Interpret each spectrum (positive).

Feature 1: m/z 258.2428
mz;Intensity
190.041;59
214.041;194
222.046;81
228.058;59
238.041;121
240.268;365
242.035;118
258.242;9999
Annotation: Ion formula C15H32NO2+; adduct and structure open. This scan alone may not settle the call. Elutes at 464 s.

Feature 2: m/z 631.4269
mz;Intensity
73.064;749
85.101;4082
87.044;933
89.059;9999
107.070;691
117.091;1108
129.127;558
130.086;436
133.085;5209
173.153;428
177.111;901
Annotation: [M+H]+ of C30H62O13; best candidate, uncertain: CCCCCCOCCOCCOCCOCCOCCOCCOCCOCCOCCOCCOCCOCCO. Class: Organooxygen compounds. Estimated probability 0.53. Elutes at 454 s.
Annotated peaks: 73.064 C4H9O+; 85.101 C6H13+; 87.044 C4H7O2+; 89.059 C4H9O2+; 107.070 C4H11O3+; 117.091 C6H13O2+; 129.127 C8H17O+; 133.085 C6H13O3+; 173.153 C10H21O2+; 177.111 C8H17O4+
Chance of each structure for C30H62O13 [M+H]+: CCCCCCOCCOCCOCCOCCOCCOCCOCCOCCOCCOCCOCCOCCO, p=0.53; not listed, p=0.47

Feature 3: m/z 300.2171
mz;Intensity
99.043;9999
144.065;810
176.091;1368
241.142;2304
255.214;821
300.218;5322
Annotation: Mass differences fit C3H9N to 241.142. Formula candidates: C16H30NO4+ (63% of fragment height). The first would be C16H29NO4 as [M+H]+. If C16H30NO4+: assigned ions: 241.142 C13H21O4+, 176.091 C7H14NO4+, 144.065 C6H10NO3+, 99.043 C5H7O2+. Elutes at 434 s.

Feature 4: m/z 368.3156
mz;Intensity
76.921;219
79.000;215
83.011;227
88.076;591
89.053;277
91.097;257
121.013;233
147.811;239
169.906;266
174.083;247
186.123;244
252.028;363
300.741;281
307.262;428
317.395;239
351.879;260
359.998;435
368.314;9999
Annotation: Ion formula probably C22H42NO3+. Elutes at 548 s.

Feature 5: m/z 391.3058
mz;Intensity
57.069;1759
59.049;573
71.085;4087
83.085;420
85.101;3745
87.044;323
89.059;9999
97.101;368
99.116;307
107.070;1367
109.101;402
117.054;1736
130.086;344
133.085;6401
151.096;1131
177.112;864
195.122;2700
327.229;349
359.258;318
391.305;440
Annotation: Ion formula probably C21H43O6+. Estimated probability 0.66. Elutes at 635 s.
Annotated peaks: 57.069 C4H9+; 59.049 C3H7O+; 71.085 C5H11+; 83.085 C6H11+; 85.101 C6H13+; 107.070 C4H11O3+; 109.101 C8H13+; 117.054 C5H9O3+; 151.096 C6H15O4+; 195.122 C8H19O5+; 391.305 precursor

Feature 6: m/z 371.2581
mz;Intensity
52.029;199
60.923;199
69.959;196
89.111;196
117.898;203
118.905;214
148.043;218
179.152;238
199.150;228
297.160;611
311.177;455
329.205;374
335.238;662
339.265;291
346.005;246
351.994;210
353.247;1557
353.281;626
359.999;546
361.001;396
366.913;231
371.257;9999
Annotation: Ion formula probably C24H35O3+. Elutes at 491 s.

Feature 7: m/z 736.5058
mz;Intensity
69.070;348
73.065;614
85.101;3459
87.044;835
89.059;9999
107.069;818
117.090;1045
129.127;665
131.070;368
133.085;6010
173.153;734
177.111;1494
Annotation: Likely formula C34H70O15 ([M+NH4]+, ion C34H74NO15+). Class: Organooxygen compounds. Estimated probability 0.86. Elutes at 458 s.
Annotated peaks: 73.065 C4H9O+; 85.101 C6H13+; 87.044 C4H7O2+; 89.059 C4H9O2+; 107.069 C4H11O3+; 117.090 C6H13O2+; 129.127 C8H17O+; 133.085 C6H13O3+; 173.153 C10H21O2+; 177.111 C8H17O4+
Chance of each structure for C34H70O15 [M+NH4]+: CCCCCCOCCOCCOCCOCCOCCOCCOCCOCCOCCOCCOCCOCCOCCOCCO (in silico), p=0.16; not listed, p=0.84

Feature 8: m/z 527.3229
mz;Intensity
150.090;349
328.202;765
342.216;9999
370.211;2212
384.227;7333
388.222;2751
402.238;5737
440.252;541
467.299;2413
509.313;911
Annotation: Mass differences fit C2H4O2 to 467.299. Formula candidates: C29H43N4O5+ (87% of fragment height). Elutes at 429 s.

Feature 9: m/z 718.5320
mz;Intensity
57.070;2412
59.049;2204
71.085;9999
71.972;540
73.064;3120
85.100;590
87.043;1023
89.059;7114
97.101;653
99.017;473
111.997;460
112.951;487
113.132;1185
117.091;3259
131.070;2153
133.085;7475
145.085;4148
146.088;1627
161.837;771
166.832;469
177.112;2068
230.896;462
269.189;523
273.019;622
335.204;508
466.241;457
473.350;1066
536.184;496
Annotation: Tentatively CCCCCCCCCCCOCCOCCOCCOCCOCCOCCOCCOCCOCCOCCOCCOCCO or a related isomer (C35H72O13, [M+NH4]+). Class: Organooxygen compounds. Estimated probability 0.52. Elutes at 580 s.
Annotated peaks: 57.070 C4H9+; 59.049 C3H7O+; 71.085 C5H11+; 73.064 C4H9O+; 85.100 C6H13+; 87.043 C4H7O2+; 89.059 C4H9O2+; 97.101 C7H13+; 113.132 C8H17+; 117.091 C6H13O2+; 131.070 C6H11O3+; 133.085 C6H13O3+; 145.085 C7H13O3+; 177.112 C8H17O4+; 269.189 C19H25O+; 335.204 C16H31O7+
Chance of each structure for C35H72O13 [M+NH4]+: CCCCCCCCCCCOCCOCCOCCOCCOCCOCCOCCOCCOCCOCCOCCOCCO, p=0.35; not listed, p=0.65

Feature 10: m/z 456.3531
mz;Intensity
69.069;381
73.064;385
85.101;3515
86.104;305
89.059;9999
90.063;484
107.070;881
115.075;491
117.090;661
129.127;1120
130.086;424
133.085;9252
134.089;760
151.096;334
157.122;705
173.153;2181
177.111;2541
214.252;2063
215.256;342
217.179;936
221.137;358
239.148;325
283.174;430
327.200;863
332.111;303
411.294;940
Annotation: Ion formula probably C22H50NO8+. Estimated probability 0.59. Elutes at 437 s.
Annotated peaks: 85.101 C6H13+; 89.059 C4H9O2+; 107.070 C4H11O3+; 115.075 C6H11O2+; 117.090 C6H13O2+; 129.127 C8H17O+; 133.085 C6H13O3+; 157.122 C9H17O2+; 173.153 C10H21O2+; 177.111 C8H17O4+; 214.252 C14H32N+; 217.179 C12H25O3+; 283.174 C12H27O7+; 327.200 C14H31O8+; 411.294 C20H43O8+

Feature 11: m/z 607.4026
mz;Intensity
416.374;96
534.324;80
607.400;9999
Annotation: Ion formula probably C29H60NaO11+. This ion alone may not settle the call. Elutes at 538 s.

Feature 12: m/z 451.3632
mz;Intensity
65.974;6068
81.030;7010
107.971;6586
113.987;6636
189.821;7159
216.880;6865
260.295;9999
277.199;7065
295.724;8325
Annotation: Ion formula C24H51O7+; adduct and structure open. This scan alone may not settle the call. Elutes at 580 s.

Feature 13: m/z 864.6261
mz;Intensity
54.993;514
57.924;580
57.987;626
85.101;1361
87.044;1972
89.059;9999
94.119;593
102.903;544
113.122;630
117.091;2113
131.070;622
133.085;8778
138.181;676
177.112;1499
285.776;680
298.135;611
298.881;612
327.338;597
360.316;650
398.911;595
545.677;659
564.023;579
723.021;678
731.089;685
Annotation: Ion formula probably C42H90NO16+. Estimated probability 0.67. Elutes at 600 s.
Annotated peaks: 85.101 C6H13+; 87.044 C4H7O2+; 89.059 C4H9O2+; 117.091 C6H13O2+; 131.070 C6H11O3+; 133.085 C6H13O3+; 177.112 C8H17O4+
Chance of each structure for C42H86O16 [M+NH4]+: CCCCCCCCCCCCOCCOCCOCCOCCOCCOCCOCCOCCOCCOCCOCCOCCOCCOCCOCCO, p=0.52; not listed, p=0.48

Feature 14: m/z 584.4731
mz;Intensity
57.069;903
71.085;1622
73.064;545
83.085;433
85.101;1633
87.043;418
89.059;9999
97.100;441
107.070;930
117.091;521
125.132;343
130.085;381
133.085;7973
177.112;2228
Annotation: Tentatively CCCCCCCCCCCCCCOCCOCCOCCOCCOCCOCCOCCOCCO or a related isomer (C30H62O9, [M+NH4]+). Class: Organooxygen compounds. Estimated probability 0.63. Elutes at 723 s.
Annotated peaks: 57.069 C4H9+; 71.085 C5H11+; 73.064 C4H9O+; 83.085 C6H11+; 85.101 C6H13+; 87.043 C4H7O2+; 89.059 C4H9O2+; 97.100 C7H13+; 107.070 C4H11O3+; 117.091 C6H13O2+; 133.085 C6H13O3+; 177.112 C8H17O4+
Chance of each structure for C30H62O9 [M+NH4]+: CCCCCCCCCCCCCCOCCOCCOCCOCCOCCOCCOCCOCCO, p=0.63; not listed, p=0.37

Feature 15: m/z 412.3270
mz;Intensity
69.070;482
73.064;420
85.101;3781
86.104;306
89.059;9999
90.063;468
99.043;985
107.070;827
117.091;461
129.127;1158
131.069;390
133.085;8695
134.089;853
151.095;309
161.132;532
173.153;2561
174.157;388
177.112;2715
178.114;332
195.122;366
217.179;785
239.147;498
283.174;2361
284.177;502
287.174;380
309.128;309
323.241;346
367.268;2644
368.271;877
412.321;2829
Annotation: Mass differences fit C2H7N to 367.268. By mass alone: 173.153 C10H21O2+, 161.132 C12H17+, 133.085 C6H13O3+, 129.127 C8H17O+, 107.070 C4H11O3+, 89.059 C4H9O2+, 85.101 C6H13+. Elutes at 431 s.

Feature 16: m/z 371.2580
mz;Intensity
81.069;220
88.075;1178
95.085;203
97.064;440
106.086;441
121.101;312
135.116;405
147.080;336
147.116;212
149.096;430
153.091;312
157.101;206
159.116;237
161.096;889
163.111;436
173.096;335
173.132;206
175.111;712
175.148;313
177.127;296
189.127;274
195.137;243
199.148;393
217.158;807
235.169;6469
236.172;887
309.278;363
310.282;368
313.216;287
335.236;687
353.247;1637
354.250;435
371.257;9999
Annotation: Likely 3-oxochola-4,6-dien-24-oate, CC(CCC(=O)O)C1CCC2C3C=CC4=CC(=O)CCC4(C)C3CCC12C (C24H34O3, [M+H]+). Class: Steroids and steroid derivatives. Estimated probability 0.83. Elutes at 558 s.
Annotated peaks: 97.064 C6H9O+; 121.101 C9H13+; 135.116 C10H15+; 147.080 C10H11O+; 149.096 C10H13O+; 153.091 C9H13O2+; 161.096 C11H13O+; 163.111 C11H15O+; 173.096 C12H13O+; 175.111 C12H15O+; 175.148 C13H19+; 177.127 C12H17O+; 189.127 C13H17O+; 199.148 C15H19+; 217.158 C15H21O+; 235.169 C15H23O2+; 313.216 C21H29O2+; 335.236 C24H31O+; 353.247 C24H33O2+; 371.257 precursor
Chance of each structure for C24H34O3 [M+H]+: 3-oxochola-4,6-dien-24-oate, CC(CCC(=O)O)C1CCC2C3C=CC4=CC(=O)CCC4(C)C3CCC12C, p=0.83; C=CCC1CC2=CC(=O)CCC2(C)C2CCC3(C)C(CC(=O)O)CCC3C12, p=0.03; not listed, p=0.14

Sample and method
Source given for the study: environmental samples
Instrument: LTQ Orbitrap Elite
Material: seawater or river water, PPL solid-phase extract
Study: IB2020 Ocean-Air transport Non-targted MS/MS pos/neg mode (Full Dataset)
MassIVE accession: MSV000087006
